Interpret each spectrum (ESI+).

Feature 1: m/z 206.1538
67.9328	29
77.0380	38
79.0549	53	C6H7+
95.0519	36
103.0543	303	C8H7+
105.0704	999	C8H9+
106.0730	179
106.0996	30
107.0766	32
117.0587	29
122.0937	29
127.0553	28
131.0862	37
133.0966	42
134.1006	29
150.0882	31
173.0535	32
185.1017	31
ID: The ion is C13H20NO+. This scan alone may not settle the call. (p = 0.98). It comes off at 5.8 min.

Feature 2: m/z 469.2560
93.0692	37
95.0845	34
98.9842	116	H4O4P+
107.0826	26
109.1013	60	C8H13+
111.0794	39
121.1013	50	C9H13+
123.1167	37
135.1153	46	C10H15+
149.1315	44	C11H17+
155.0105	119	C3H8O5P+
173.0207	90	C3H10O6P+
205.1957	41	C15H25+
223.2056	40
247.0568	27
297.2419	999	C18H33O3+
298.2448	245
299.2506	39
ID: A weak lead: LPG 15:1, C21H41O9P, [M+H]+. (p = 0.52). It comes off at 5.9 min.

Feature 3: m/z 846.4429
91.0542	17
107.0862	21
119.0859	999	C9H11+
120.0887	85
129.0547	47	C6H9O3+
133.0645	25
135.0804	392	C9H11O+
136.0842	27
147.0652	75	C6H11O4+
281.1383	273	C15H21O5+
282.1416	41
295.1181	29
397.1964	24
415.2115	739	C24H31O6+
416.2141	192
417.2163	42
432.2393	24
437.1930	155
ID: Tentative composition C48H64NO12+. Another ion of the same compound would help confirm this. (p = 0.64). It comes off at 5.9 min.

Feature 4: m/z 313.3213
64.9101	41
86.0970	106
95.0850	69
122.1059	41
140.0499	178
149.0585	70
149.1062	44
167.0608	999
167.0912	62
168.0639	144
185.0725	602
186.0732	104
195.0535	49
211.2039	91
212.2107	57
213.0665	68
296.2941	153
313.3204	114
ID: Tentative composition C19H41N2O+. It comes off at 5.9 min.

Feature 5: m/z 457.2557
95.0859	52	C7H11+
96.0917	24
98.9844	98	H4O4P+
109.1010	43	C8H13+
111.1173	33
137.1370	23
155.0106	107	C3H8O5P+
161.1260	23
173.0202	30
193.1946	25
229.2141	33
247.0567	29
262.0900	31
285.2423	999	C17H33O3+
286.2468	208
287.2502	35
313.2653	26
364.9703	23
ID: A weak lead: LPG 14:0, C20H41O9P, [M+H]+. (p = 0.66). It comes off at 6.0 min.

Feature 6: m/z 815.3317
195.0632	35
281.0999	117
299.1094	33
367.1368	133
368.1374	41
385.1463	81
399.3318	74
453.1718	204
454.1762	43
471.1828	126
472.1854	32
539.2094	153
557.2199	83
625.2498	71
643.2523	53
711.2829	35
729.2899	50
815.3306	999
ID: [M+Na]+ of C36H56O19, probably CC(O)CC(=O)OC(C)CC(=O)OC(C)CC(=O)OC(C)CC(=O)OC(C)CC(=O)OC(C)CC(=O)OC(C)CC(=O)OC(C)CC(=O)OC(C)CC(=O)O. Class: Carboxylic acids and derivatives. (p = 0.75). It comes off at 6.0 min.
Chance of each structure for C36H56O19 [M+Na]+: CC(O)CC(=O)OC(C)CC(=O)OC(C)CC(=O)OC(C)CC(=O)OC(C)CC(=O)OC(C)CC(=O)OC(C)CC(=O)OC(C)CC(=O)OC(C)CC(=O)O, p=0.75 | none of these, p=0.25

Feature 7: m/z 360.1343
103.0548	18
140.0502	54	C10H6N+
167.0609	779	C11H7N2+ (*c1nccc2c1[nH]c1ccccc12)
168.0634	80
169.0739	34
185.0714	999	C11H9N2O+
186.0743	87
194.0699	31
195.0550	185	C12H7N2O+ (*C(=O)c1nccc2c1[nH]c1ccccc12)
196.0604	20
213.0659	308	C12H9N2O2+
214.0692	26
223.0733	61
296.1197	74	C20H14N3+ loss of CH2O2 + H2O
314.1289	564	C20H16N3O+ loss of CH2O2
315.1329	96
316.1302	24
360.1333	54	precursor
ID: [M+H]+ of C21H17N3O3, probably O=C(NC(Cc1ccccc1)C(=O)O)c1nccc2c1[nH]c1ccccc12. Class: Carboxylic acids and derivatives. (p = 0.73). It comes off at 6.0 min.
Chance of each structure for C21H17N3O3 [M+H]+: O=C(NC(Cc1ccccc1)C(=O)O)c1nccc2c1[nH]c1ccccc12, p=0.73 | O=C(NC(Cc1ccccc1)C(=O)O)c1cc2c(cn1)[nH]c1ccccc12, p=0.06 | none of these, p=0.21

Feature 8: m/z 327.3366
86.0970	357	C5H12N+
87.0989	34
95.0881	44
96.0896	32
109.1001	45	C8H13+
167.0608	115
168.0655	42
185.0695	119
212.0824	37
213.0653	47
225.2192	34	C15H29O+
242.2465	174	C15H32NO+ loss of C5H11N
243.2501	37
280.1429	102
310.3094	657	C20H40NO+ loss of NH3
311.3128	217
312.3152	43
327.3357	999	precursor
ID: Tentatively N-(12-aminododecyl)octanamide, CCCCCCCC(=O)NCCCCCCCCCCCCN or a related isomer (C20H42N2O, [M+H]+). (p = 0.52). It comes off at 6.1 min.

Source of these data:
Source given for the study: environmental samples
Acquired on: maXis
Preparation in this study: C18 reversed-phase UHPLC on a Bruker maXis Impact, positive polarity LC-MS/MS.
Material: bacterial isolate
Setting: cave
Study: Cave Bacteria Metabolic Profiling
